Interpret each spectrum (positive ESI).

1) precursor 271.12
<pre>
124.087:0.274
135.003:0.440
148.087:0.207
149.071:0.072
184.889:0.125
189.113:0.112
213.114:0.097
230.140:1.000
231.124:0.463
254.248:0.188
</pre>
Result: By mass alone: 148.087 C8H10N3+, 124.087 C6H10N3+. Formula: undetermined. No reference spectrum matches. Observed at 783 s.

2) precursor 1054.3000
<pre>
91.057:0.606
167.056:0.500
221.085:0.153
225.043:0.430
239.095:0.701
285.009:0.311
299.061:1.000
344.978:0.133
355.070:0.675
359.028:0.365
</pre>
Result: Reads as siloxane background ion. Estimated probability 0.95. Observed at 705 s.

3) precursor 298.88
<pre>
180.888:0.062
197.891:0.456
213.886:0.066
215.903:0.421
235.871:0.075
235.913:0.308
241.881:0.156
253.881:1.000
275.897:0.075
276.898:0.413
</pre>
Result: Reads as inorganic or metal-containing ion. Estimated probability 0.80. Observed at 807 s.

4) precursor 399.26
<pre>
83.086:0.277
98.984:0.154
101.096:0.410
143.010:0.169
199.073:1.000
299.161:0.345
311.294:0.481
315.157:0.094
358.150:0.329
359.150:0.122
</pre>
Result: By mass alone: 101.096 C6H13O+, 83.086 C6H11+. Formula: undetermined. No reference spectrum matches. Observed at 649 s.

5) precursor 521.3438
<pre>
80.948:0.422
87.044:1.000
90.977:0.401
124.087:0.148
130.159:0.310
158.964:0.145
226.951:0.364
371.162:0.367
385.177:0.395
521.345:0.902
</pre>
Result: By mass alone: 130.159 C8H20N+, 87.044 C4H7O2+. Formula: undetermined. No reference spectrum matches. Observed at 684 s.

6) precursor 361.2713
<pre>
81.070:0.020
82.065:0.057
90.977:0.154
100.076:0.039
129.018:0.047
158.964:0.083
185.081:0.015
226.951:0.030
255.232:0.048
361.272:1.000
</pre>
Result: By mass alone: 100.076 C5H10NO+, 82.065 C5H8N+, 81.070 C6H9+. Formula: undetermined. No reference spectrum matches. Observed at 664 s.

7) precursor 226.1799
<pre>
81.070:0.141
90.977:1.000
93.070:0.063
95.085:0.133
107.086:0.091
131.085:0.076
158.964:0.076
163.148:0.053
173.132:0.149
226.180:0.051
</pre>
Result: By mass alone: 163.148 C12H19+, 107.086 C8H11+, 95.085 C7H11+, 93.070 C7H9+, 81.070 C6H9+. Formula: undetermined. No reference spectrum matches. Observed at 682 s.

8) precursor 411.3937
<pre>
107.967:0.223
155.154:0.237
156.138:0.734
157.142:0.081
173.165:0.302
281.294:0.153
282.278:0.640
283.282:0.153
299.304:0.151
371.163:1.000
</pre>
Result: By mass alone: 156.138 C9H18NO+, 155.154 C9H19N2+. Formula: undetermined. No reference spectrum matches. Observed at 710 s.

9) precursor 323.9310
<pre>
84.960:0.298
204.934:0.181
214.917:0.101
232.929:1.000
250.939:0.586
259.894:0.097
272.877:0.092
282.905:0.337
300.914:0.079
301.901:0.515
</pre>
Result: Reads as inorganic or metal-containing ion. Estimated probability 0.80. Observed at 790 s.

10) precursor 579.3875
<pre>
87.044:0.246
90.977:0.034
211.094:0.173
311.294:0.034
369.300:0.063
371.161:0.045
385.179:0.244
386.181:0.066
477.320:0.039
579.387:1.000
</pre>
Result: By mass alone: 87.044 C4H7O2+. Formula: undetermined. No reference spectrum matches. Observed at 706 s.

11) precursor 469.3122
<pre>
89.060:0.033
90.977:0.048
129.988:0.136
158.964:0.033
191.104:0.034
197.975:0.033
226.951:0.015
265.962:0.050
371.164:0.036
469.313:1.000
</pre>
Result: By mass alone: 89.060 C4H9O2+. Formula: undetermined. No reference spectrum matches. Observed at 666 s.

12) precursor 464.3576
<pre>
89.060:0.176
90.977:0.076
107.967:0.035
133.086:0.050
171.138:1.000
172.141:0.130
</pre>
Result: By mass alone: 89.060 C4H9O2+. Formula: undetermined. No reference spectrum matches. Observed at 666 s.

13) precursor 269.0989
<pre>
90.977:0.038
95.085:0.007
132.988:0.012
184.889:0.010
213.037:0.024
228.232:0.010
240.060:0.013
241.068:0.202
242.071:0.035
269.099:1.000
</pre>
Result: Formula: undetermined. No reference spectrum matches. Observed at 665 s.

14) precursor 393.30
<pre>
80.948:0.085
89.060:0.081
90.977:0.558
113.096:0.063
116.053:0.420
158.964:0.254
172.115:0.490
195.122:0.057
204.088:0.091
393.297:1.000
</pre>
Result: By mass alone: 113.096 C7H13O+, 89.060 C4H9O2+. Formula: undetermined. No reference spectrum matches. Observed at 714 s.

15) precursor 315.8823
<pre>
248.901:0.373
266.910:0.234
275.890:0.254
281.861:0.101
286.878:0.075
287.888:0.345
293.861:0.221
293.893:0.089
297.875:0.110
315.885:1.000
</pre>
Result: Reads as inorganic or metal-containing ion. Estimated probability 0.80. Observed at 834 s.

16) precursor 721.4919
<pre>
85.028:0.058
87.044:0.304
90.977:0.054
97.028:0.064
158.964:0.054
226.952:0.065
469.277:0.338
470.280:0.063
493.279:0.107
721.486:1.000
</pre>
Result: By mass alone: 87.044 C4H7O2+, 85.028 C4H5O2+. Formula: undetermined. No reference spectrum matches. Observed at 759 s.

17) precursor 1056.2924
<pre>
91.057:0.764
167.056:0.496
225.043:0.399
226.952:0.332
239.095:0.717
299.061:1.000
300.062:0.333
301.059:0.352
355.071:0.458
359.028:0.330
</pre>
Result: Reads as siloxane background ion. Estimated probability 0.95. Observed at 770 s.

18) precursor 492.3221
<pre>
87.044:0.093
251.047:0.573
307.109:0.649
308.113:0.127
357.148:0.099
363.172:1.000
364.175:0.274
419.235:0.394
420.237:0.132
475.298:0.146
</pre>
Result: By mass alone: 87.044 C4H7O2+. Formula: undetermined. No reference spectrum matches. Observed at 767 s.

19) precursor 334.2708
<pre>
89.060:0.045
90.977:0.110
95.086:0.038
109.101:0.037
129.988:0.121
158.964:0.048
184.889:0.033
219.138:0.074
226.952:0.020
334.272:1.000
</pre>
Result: By mass alone: 109.101 C8H13+, 95.086 C7H11+, 89.060 C4H9O2+. Formula: undetermined. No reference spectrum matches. Observed at 651 s.

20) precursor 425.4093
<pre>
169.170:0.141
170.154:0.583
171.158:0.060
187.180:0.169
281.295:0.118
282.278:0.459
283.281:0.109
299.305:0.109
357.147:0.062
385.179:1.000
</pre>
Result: By mass alone: 170.154 C10H20NO+, 169.170 C10H21N2+. Formula: undetermined. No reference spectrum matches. Observed at 730 s.

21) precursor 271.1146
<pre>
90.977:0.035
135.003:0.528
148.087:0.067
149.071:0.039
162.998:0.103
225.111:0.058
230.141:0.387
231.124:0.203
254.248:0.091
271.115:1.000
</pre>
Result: By mass alone: 148.087 C8H10N3+. Formula: undetermined. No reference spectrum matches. Observed at 745 s.

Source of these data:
Source given for the study: environmental samples
MS platform: Q Exactive
Preparation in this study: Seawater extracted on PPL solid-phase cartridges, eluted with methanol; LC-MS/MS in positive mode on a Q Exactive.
Material: seawater dissolved organic matter
Extract: PPL solid-phase extraction
Method: positive mode
Project: Marine DOM Hawaii K-Bay Survey
Tags: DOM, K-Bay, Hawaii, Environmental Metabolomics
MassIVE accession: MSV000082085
